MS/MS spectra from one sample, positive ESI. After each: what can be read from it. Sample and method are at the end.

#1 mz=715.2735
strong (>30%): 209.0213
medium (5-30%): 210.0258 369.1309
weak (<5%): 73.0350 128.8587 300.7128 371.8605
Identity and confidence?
Fragment formulas: 369.1309 C19H22NaO6+, 209.0213 C11H6NaO3+. Tentative composition C38H44NaO12+. Retention 8.0 min.
Possible structures for C38H44O12 [M+Na]+ (probability): Torreyanic acid, CCCCCC1OC2C3=C(C(=O)C4(CC=C(C)C(=O)O)OC4C3=O)C1C1C(CCCCC)OC=C3C(=O)C4OC4(CC=C(C)C(=O)O)C(=O)C321, p=30%; CCCCCC1OC2C3=C(C(=O)C4(CC=C(C)C(=O)O)OC4C3=O)C1C13C(=O)C4(CC=C(C)C(=O)O)OC4C(=O)C1=COC(CCCCC)C23, p=4%; something else, p=66%

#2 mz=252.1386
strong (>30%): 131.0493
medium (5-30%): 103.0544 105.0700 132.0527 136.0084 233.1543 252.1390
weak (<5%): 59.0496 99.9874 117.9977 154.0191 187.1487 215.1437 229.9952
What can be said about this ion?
Tentative formulas, best first: C17H18NO+ (47% of fragment height). If right, neutral C17H17NO, [M+H]+. Low-mass fragments fit 105.0700 C8H9+, 103.0544 C8H7+. Retention 8.0 min.

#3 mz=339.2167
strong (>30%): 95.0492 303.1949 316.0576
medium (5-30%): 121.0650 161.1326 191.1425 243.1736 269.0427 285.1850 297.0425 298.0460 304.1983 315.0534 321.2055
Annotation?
Assigned ions: 303.1949 C19H27O3+, 95.0492 C6H7O+. C19H31O5+; most likely C19H30O5 as [M+H]+. No structure assigned. Retention 8.1 min.

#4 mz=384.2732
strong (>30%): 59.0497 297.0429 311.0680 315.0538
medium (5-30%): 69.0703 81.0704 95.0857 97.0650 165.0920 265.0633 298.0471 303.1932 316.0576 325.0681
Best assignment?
Tentative composition C21H38NO5+. This scan alone may not settle the call. Some main peaks are unassigned, so the spectrum may be mixed. Retention 8.1 min.

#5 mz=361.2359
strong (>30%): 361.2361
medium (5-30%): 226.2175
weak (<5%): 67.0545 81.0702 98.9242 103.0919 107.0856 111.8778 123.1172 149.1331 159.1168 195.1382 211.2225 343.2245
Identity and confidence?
Tentative composition C20H34NaO4+. This scan alone may not settle the call. Retention 8.1 min.

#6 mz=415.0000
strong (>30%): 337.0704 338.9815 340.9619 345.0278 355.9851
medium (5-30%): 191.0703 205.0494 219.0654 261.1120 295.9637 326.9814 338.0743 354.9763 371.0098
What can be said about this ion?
Losses from the precursor: CO2 to 371.0098. Retention 8.2 min.

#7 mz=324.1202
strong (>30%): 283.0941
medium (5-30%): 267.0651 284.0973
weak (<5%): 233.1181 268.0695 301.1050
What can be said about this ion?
Tentative composition C17H19NNaO4+. Retention 8.2 min.

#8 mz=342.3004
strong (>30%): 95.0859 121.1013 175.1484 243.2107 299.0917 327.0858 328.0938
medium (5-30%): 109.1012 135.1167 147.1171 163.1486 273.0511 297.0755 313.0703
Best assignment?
Tentative composition C20H40NO3+. This scan alone may not settle the call. Some main peaks are unassigned, so the spectrum may be mixed. Retention 8.3 min.

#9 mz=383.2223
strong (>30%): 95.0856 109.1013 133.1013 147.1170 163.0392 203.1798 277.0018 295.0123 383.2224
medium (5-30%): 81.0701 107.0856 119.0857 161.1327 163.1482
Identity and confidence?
Likely C=C1CCC2C(C)(C)C(O)CCC2(C)C1COc1ccc2ccc(=O)oc2c1 or a close isomer (C24H30O4, [M+H]+). Class: Coumarins and derivatives. Retention 8.4 min.
Possible structures for C24H30O4 [M+H]+ (probability): C=C1CCC2C(C)(C)C(O)CCC2(C)C1COc1ccc2ccc(=O)oc2c1, p=28%; Farnesiferol B, C=C1CCC(O)C(C)(C)C1CCC(C)=CCOc1ccc2ccc(=O)oc2c1, p=15%; C=C1CC(C)(C)C2CC(O)CCC2(C)C1COc1ccc2ccc(=O)oc2c1, p=7%; CC1=CC2C(C)(C)CC(O)CC2(C)CC1COc1ccc2ccc(=O)oc2c1, p=4%; CC1=CCC2C(CCC(O)C2(C)C)C1(C)COc1ccc2ccc(=O)oc2c1, p=4%; something else, p=42%

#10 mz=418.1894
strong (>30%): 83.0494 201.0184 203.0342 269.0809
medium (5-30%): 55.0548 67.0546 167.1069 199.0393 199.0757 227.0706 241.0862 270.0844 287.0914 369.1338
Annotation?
Low-mass fragments fit 83.0494 C5H7O+, 67.0546 C5H7+, 55.0548 C4H7+. Retention 8.4 min.

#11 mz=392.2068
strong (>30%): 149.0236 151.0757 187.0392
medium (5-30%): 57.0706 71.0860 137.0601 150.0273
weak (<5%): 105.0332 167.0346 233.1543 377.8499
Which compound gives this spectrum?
Tentative composition C21H30NO6+. Retention 8.5 min.

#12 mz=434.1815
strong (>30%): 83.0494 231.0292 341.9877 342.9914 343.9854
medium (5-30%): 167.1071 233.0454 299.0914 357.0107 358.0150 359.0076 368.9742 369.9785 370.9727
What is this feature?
Composition C22H28NO8+; not identified further. Another ion of the same compound would help confirm this. Some main peaks are unassigned, so the spectrum may be mixed. Retention 8.6 min.

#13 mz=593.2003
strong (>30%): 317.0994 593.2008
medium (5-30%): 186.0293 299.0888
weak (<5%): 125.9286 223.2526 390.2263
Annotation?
Tentative formulas, best first: C25H38O14P+ (84% of fragment height). Retention 8.6 min.

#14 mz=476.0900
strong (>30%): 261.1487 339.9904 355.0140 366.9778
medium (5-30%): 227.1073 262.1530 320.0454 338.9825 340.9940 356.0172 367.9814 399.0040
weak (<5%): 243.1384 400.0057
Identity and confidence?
Peaks explained: 355.0140 C16H13Cl2O5+, 261.1487 C16H21O3+. C20H24Cl2NO8+; most likely C20H20Cl2O8 as [M+NH4]+. No structure assigned. Class: Benzene and substituted derivatives. Retention 8.6 min.
Possible structures for C20H20Cl2O8 [M+NH4]+ (probability): CCCOC(=O)c1c(O)c(Cl)c(C)c(Cl)c1Oc1c(OC)cc(O)cc1C(=O)OC (in silico), p=18%; something else, p=82%

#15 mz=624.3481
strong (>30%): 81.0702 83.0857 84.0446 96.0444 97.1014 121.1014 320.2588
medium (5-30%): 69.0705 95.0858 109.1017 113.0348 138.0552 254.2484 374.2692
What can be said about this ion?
Low-mass fragments fit 138.0552 C7H8NO2+, 121.1014 C9H13+, 113.0348 C4H5N2O2+, 97.1014 C7H13+, 96.0444 C5H6NO+, 84.0446 C4H6NO+, 83.0857 C6H11+, 81.0702 C6H9+. Possible markers: 84.0446 (glutamate or glutamine fragment). Retention 8.7 min.

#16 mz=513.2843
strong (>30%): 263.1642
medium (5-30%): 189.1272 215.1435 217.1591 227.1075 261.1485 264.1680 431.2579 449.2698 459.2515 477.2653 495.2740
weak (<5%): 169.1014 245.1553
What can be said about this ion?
C30H41O7+; most likely C30H40O7 as [M+H]+. No structure assigned. Retention 8.7 min.

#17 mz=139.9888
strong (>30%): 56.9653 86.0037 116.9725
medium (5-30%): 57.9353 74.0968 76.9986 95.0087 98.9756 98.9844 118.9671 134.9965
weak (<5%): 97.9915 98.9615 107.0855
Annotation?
Likely inorganic or metal-containing ion. Retention 8.7 min.

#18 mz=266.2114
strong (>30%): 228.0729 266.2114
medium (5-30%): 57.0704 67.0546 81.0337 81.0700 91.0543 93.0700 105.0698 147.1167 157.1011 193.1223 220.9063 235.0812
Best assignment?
Assigned ions: 193.1223 C12H17O2+, 93.0700 C7H9+. C16H28NO2+; most likely C16H27NO2 as [M+H]+. No structure assigned. Retention 8.7 min.

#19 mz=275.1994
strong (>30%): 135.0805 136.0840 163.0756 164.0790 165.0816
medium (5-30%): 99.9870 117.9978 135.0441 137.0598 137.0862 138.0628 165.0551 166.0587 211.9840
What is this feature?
Low-mass fragments fit 135.0805 C9H11O+. Retention 8.8 min.

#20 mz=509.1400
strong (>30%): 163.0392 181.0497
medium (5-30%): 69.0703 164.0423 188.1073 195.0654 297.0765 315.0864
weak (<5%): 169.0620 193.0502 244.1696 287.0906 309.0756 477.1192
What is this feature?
Tentative formulas, best first: C22H25N2O12+ (87% of fragment height). If right, neutral C22H24N2O12, [M+H]+. Under C22H25N2O12+: peaks explained: 181.0497 C9H9O4+, 163.0392 C9H7O3+. Retention 8.8 min.

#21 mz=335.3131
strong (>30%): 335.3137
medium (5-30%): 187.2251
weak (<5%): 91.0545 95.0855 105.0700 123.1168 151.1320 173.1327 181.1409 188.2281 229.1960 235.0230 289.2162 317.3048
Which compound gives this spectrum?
Low-mass fragments fit 123.1168 C9H15+, 105.0700 C8H9+, 95.0855 C7H11+, 91.0545 C7H7+. Retention 8.8 min.

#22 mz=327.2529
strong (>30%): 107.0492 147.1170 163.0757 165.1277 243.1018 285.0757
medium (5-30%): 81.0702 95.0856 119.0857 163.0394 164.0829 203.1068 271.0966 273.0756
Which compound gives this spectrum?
Tentative composition C19H35O4+. Retention 8.8 min.

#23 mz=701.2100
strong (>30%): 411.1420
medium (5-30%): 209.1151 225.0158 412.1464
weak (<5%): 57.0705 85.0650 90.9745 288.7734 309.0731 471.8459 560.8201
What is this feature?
Tentative formulas, best first: C38H34N2NaO10+ (82% of fragment height). Retention 8.9 min.

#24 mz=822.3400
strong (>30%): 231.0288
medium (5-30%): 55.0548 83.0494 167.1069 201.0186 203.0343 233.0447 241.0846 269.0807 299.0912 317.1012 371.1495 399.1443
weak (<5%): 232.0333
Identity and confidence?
Low-mass fragments fit 83.0494 C5H7O+, 55.0548 C4H7+. Retention 9.0 min.

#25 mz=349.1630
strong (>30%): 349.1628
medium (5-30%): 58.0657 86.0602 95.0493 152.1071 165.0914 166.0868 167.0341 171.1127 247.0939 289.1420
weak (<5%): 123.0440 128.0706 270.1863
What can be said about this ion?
C17H26NaO6+; most likely C17H26O6 as [M+Na]+. No structure assigned. This scan alone may not settle the call. Retention 9.2 min.
Possible structures for C17H26O6 [M+Na]+ (probability): CC(=O)OC1C=C(CO)C(=O)C(OC(=O)CC(C)C)C1C(C)C, p=27%; CCC(C)C(=O)OC1C=C(CO)C(=O)C(OC(C)=O)C1C(C)C, p=9%; CCC(C)C(=O)OC1C(=O)C(CO)=CC(OC(C)=O)C1C(C)C, p=4%; something else, p=60%

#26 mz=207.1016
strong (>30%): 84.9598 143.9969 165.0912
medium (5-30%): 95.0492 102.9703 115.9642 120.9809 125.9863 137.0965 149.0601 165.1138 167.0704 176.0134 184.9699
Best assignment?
Composition C12H15O3+; not identified further. Some main peaks are unassigned, so the spectrum may be mixed. Retention 9.2 min.

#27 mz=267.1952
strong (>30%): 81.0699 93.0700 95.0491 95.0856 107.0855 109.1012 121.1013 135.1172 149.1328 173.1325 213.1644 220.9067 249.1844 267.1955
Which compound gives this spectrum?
C16H27O3+; most likely C16H26O3 as [M+H]+. No structure assigned. Retention 9.2 min.
Possible structures for C16H26O3 [M+H]+ (probability): Juvenile hormone II acid, CCC1(C)OC1CCC(C)=CCCC(C)=CC(=O)O, p=6%; CC1COC2CC(C)(O)C3CC4C(C)CCC1C24O3, p=6%; COC(=O)C=C(C)CCC=C(C)CCC1OC1(C)C, p=5%; something else, p=83%

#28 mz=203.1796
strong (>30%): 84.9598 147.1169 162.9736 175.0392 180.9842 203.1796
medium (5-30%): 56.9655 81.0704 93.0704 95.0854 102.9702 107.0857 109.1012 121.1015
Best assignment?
Tentative composition C15H23+. May be an in-source fragment. Some main peaks are unassigned, so the spectrum may be mixed. Retention 9.2 min.

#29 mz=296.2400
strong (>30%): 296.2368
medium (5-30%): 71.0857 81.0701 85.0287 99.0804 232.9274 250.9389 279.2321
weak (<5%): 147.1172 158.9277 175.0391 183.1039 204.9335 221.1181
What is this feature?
Low-mass fragments fit 85.0287 C4H5O2+, 81.0701 C6H9+, 71.0857 C5H11+. Retention 9.3 min.

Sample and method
Acquired on: Q-Exactive plus
Preparation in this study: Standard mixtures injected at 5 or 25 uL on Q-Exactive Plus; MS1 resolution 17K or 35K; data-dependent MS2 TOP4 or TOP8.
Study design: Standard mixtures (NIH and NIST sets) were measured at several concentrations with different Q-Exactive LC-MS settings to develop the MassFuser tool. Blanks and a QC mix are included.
Sample: material: NIH standard mixture; method: MS1 resolution 17K, TOP4; dose: concentration level 1; run type: standard
Data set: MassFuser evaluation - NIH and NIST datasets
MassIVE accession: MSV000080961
